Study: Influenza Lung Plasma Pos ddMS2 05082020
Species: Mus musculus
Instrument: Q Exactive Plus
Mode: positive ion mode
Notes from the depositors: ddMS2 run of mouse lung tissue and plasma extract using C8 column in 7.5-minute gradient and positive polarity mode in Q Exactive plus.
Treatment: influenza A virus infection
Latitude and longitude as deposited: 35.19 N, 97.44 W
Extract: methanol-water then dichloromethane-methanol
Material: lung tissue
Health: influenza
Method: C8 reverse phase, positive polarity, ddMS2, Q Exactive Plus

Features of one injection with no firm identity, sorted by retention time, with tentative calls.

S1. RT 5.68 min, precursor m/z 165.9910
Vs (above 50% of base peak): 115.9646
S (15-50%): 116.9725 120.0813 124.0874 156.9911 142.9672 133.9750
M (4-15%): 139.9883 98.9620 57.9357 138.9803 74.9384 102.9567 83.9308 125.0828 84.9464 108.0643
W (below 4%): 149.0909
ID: Likely inorganic or metal-containing ion. Confidence 0.80.

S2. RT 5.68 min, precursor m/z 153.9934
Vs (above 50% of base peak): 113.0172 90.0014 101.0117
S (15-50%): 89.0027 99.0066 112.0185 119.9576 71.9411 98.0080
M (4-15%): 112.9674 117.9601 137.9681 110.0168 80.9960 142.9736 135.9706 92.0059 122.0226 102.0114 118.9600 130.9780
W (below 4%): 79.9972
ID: Likely inorganic or metal-containing ion. This scan alone may not settle the call. Confidence 0.77.

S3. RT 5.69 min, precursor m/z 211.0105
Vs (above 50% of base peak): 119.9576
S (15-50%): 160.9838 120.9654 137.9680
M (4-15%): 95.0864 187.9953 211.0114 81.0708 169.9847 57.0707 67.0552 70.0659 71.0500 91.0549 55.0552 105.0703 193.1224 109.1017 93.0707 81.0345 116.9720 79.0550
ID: Likely inorganic or metal-containing ion. Confidence 0.80.

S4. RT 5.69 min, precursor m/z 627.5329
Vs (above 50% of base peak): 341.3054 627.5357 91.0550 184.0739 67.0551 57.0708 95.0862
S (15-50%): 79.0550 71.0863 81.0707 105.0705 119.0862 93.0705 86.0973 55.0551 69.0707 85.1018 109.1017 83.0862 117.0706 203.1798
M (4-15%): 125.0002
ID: Small ions: 119.0862 C9H11+, 117.0706 C9H9+, 109.1017 C8H13+, 105.0705 C8H9+, 95.0862 C7H11+, 93.0705 C7H9+, 91.0550 C7H7+, 86.0973 C5H12N+, 85.1018 C6H13+, 83.0862 C6H11+, 81.0707 C6H9+, 79.0550 C6H7+, 71.0863 C5H11+, 69.0707 C5H9+, 67.0551 C5H7+, 57.0708 C4H9+, 55.0551 C4H7+. Formula: undetermined. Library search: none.

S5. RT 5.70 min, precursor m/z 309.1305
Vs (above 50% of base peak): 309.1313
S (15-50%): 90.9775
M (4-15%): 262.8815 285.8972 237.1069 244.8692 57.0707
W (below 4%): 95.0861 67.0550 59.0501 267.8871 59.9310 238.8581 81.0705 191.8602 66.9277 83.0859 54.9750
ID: Small ions: 95.0861 C7H11+, 83.0859 C6H11+, 81.0705 C6H9+, 67.0550 C5H7+, 59.0501 C3H7O+, 57.0707 C4H9+. Formula: undetermined. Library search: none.

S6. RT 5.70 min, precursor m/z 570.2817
Vs (above 50% of base peak): 88.0400 [C3H6NO2+] 385.2749 98.9848 [H4O4P+] 91.0550 [C7H7+]
S (15-50%): 106.0504 [C3H8NO3+] 79.0550 [C6H7+] 67.0550 [C5H7+] 465.2334 60.0453 [C2H6NO+] 483.2466 93.0709 [C7H9+] 81.0710 [C6H9+] 131.0860 [C10H11+] 124.9384 105.0708 [C8H9+] 570.2781 117.0710 [C9H9+] 155.0113 [C3H8O5P+]
M (4-15%): 119.0864 [C9H11+] 184.0746 [C5H15NO4P+] 95.0860 [C7H11+] 107.0861 [C8H11+]
ID: Likely the lipid LPS 22:6 (C28H44NO9P, [M+H]+). Confidence 0.80.

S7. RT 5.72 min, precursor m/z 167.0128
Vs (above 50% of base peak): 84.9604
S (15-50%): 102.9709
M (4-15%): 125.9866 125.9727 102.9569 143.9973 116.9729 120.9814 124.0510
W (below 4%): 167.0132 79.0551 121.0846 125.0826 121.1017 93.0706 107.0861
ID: Likely inorganic or metal-containing ion. Confidence 0.80.

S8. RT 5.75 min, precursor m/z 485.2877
Vs (above 50% of base peak): 313.2742 [C19H37O3+]
S (15-50%): 57.0708 [C4H9+] 71.0863 [C5H11+]
M (4-15%): 85.1019 [C6H13+] 98.9851 [H4O4P+] 95.0861 [C7H11+] 155.0106 [C3H8O5P+] 133.1015 [C10H13+] 81.0706 [C6H9+] 449.2669 [C22H42O7P+ loss of 2 H2O] 83.0861 [C6H11+] 67.0549 [C5H7+] 86.0973 109.1019 [C8H13+] 57.0344 [C3H5O+] 91.0549 [C7H7+] 69.0707 [C5H9+]
W (below 4%): 184.0739 173.0218 134.0981 97.1017
ID: Tentatively the lipid LPG 16:0 (C22H45O9P, [M+H]+). Confidence 0.54.
